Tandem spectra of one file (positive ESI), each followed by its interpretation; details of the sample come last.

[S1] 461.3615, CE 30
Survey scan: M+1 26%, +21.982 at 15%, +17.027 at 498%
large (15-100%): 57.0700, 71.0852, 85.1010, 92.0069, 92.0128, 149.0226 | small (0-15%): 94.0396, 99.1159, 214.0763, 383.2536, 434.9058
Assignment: Tentatively CC(C)CCCCCCCCOC(=O)c1ccccc1C(=O)OCCCCCCCC(C)C or a related isomer (C29H48O4, [M+H]+). RT 1093 s.
Chance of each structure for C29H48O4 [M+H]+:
  CC(C)CCCCCCCCOC(=O)c1ccccc1C(=O)OCCCCCCCC(C)C: 16%
  1-O-decyl 2-O-undecyl benzene-1,2-dicarboxylate, CCCCCCCCCCCOC(=O)c1ccccc1C(=O)OCCCCCCCCCC: 8%
  CC(C)CCCCCCCCCCOC(=O)c1ccccc1C(=O)OCCCCCC(C)C: 5%
  1-O-decyl 2-O-(9-methyldecyl) benzene-1,2-dicarboxylate, CCCCCCCCCCOC(=O)c1ccccc1C(=O)OCCCCCCCCC(C)C: 4%
  2-O-(8-methylnonyl) 1-O-undecyl benzene-1,2-dicarboxylate, CCCCCCCCCCCOC(=O)c1ccccc1C(=O)OCCCCCCCC(C)C: 3%
  something else: 64%
Fragment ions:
  149.0226 C8H5O3+
  99.1159 C7H15+
  85.1010 C6H13+
  71.0852 C5H11+
  57.0700 C4H9+

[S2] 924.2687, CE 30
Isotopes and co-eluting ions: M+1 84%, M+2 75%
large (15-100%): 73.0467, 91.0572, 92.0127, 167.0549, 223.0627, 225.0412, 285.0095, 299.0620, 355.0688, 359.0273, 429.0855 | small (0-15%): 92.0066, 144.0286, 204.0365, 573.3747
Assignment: Reads as siloxane background ion. RT 1088 s.

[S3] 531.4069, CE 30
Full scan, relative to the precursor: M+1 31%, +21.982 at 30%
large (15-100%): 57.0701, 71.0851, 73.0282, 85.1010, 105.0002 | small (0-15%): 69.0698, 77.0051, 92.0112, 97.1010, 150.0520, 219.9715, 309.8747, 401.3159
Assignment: Likely CCCCCCCCCCCCOC(=O)CCSCCC(=O)OCCCCCCC(O)CCCCC or a close isomer (C30H58O5S, [M+H]+). Likely class: Carboxylic acids and derivatives. RT 1108 s.
Chance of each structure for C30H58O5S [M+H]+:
  Didodecyl 3,3'-sulphinylbispropionate, CCCCCCCCCCCCOC(=O)CC[S+]([O-])CCC(=O)OCCCCCCCCCCCC: 30%
  CCCCCCCCCCCCOC(=O)CCSCCC(=O)OCCCCCCC(O)CCCCC: 5%
  CCCCCCCCCCCCOC(=O)CCSCC(O)C(=O)OCCCCCCCCCCCC: 4%
  CC(C)CCCCCCCCCOC(=O)CC[S+]([O-])CCC(=O)OCCCCCCCCCC(C)C (in silico): 3%
  CCCCCCCCCCCCOC(=O)CCSCCC(=O)OCCCCCCCCCCCCO (in silico): 3%
  something else: 55%
Fragment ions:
  105.0002 C3H5O2S+
  97.1010 C7H13+
  85.1010 C6H13+
  77.0051 C2H5OS+
  73.0282 C3H5O2+
  71.0851 C5H11+
  69.0698 C5H9+
  57.0701 C4H9+

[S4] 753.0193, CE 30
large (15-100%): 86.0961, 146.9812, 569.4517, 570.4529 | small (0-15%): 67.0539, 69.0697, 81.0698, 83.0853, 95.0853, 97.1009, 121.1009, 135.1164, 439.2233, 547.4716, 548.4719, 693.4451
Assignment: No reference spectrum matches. Formula: undetermined. Low-mass fragments fit 121.1009 C9H13+, 95.0853 C7H11+, 86.0961 C5H12N+, 81.0698 C6H9+. Often a marker: 86.0961 (leucine or isoleucine immonium); isomers are possible. The spectrum may be mixed. RT 1094 s.

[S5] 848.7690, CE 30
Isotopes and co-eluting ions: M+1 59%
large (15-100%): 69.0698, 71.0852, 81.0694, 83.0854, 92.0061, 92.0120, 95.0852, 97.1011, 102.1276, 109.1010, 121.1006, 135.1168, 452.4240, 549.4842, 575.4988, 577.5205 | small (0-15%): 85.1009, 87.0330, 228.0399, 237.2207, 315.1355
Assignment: The ion is C53H102NO6+. RT 1088 s.

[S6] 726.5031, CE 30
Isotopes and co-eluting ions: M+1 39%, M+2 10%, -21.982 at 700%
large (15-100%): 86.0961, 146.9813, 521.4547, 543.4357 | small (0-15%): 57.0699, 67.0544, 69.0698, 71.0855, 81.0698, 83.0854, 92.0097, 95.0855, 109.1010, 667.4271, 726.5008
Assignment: [M+Na]+ of PC 30:1, C38H74NO8P. This scan alone may not settle the call. RT 1091 s.
Fragment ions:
  726.5008 precursor
  667.4271 C35H65NaO8P+
  543.4357 C33H60NaO4+
  521.4547 C33H61O4+
  146.9813 C2H5NaO4P+
  109.1010 C8H13+
  95.0855 C7H11+
  92.0097 C3H3NNaO+
  86.0961 C5H12N+
  83.0854 C6H11+
  81.0698 C6H9+
  69.0698 C5H9+
  57.0699 C4H9+

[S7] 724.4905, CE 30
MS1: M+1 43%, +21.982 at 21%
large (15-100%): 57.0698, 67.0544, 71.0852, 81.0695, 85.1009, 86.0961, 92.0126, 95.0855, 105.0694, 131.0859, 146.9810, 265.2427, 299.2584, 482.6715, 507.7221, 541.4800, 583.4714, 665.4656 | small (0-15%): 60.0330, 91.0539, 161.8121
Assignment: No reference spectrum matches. Formula: undetermined. Precursor loses C2H8NO4P to 583.4714. Low-mass fragments fit 105.0694 C8H9+, 95.0855 C7H11+, 91.0539 C7H7+, 86.0961 C5H12N+, 85.1009 C6H13+, 81.0695 C6H9+, 71.0852 C5H11+, 67.0544 C5H7+, 57.0698 C4H9+. Often a marker: 86.0961 (leucine or isoleucine immonium); isomers are possible. RT 1102 s.

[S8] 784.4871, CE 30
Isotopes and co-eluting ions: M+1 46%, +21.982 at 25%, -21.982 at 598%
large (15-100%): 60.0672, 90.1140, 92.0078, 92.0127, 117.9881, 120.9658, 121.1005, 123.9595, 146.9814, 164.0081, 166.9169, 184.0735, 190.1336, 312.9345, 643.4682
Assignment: Tentative composition C43H72NNaO8P+. RT 1099 s.
Fragment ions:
  164.0081 C2H8NNaO4P+
  146.9814 C2H5NaO4P+
  121.1005 C9H13+

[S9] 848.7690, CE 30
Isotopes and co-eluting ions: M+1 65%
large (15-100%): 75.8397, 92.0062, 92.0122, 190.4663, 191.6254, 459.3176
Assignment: Tentative composition C53H102NO6+. Some main peaks are unassigned, so the spectrum may be mixed. RT 1099 s.

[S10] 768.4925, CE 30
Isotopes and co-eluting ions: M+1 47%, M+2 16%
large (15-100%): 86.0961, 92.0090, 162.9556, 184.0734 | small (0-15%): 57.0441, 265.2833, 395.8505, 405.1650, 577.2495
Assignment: Likely formula C40H76NO8P ([M+K]+, ion C40H76KNO8P+). This ion alone may not settle the call. RT 1105 s.
Fragment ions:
  162.9556 C2H5KO4P+
  86.0961 C5H12N+

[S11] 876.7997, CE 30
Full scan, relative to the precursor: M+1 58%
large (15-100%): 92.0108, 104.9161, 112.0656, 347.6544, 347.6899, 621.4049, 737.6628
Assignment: Tentative composition C55H106NO6+. RT 1104 s.

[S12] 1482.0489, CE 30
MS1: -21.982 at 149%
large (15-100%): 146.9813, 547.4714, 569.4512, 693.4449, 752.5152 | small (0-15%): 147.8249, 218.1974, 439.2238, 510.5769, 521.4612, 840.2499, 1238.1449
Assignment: Tentative composition C80H152N2NaO16P2+. This ion alone may not settle the call. Some main peaks are unassigned, so the spectrum may be mixed. RT 1093 s.

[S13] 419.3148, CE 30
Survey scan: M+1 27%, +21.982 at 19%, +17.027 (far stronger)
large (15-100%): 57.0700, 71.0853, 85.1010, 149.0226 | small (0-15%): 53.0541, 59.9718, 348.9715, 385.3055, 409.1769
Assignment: Likely formula C26H42O4 ([M+H]+, ion C26H43O4+). RT 1101 s.
Chance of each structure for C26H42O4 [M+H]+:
  Diisononyl phthalate, CC(C)CCCCCCOC(=O)c1ccccc1C(=O)OCCCCCCC(C)C: 30%
  Bis(3,5,5-trimethylhexyl) phthalate, CC(CCOC(=O)c1ccccc1C(=O)OCCC(C)CC(C)(C)C)CC(C)(C)C: 5%
  bis(2,4-dimethylheptyl) benzene-1,2-dicarboxylate, CCCC(C)CC(C)COC(=O)c1ccccc1C(=O)OCC(C)CC(C)CCC: 3%
  something else: 62%
Fragment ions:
  149.0226 C8H5O3+
  85.1010 C6H13+
  71.0853 C5H11+
  57.0700 C4H9+

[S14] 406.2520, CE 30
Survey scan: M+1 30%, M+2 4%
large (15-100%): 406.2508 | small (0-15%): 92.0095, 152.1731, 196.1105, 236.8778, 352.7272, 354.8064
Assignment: Tentative composition C30H32N+. This scan alone may not settle the call. RT 1101 s.

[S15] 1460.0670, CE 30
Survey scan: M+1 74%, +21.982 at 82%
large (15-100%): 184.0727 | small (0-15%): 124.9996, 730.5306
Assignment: Probably PC 32:2, C40H76NO8P, as [2M+H]+. This ion alone may not settle the call. RT 1092 s.
Fragment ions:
  184.0727 C5H15NO4P+

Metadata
Sample origin: Mus musculus
Mass spectrometer: Thermo Q Exactive Orbitrap
Time: 96 h
Strain: 3T3-L1
Treatment: odd-chain fatty acid mix (FA 15:0, FA 17:0)
Dose: 100 uM
Genotype: wild type
Material: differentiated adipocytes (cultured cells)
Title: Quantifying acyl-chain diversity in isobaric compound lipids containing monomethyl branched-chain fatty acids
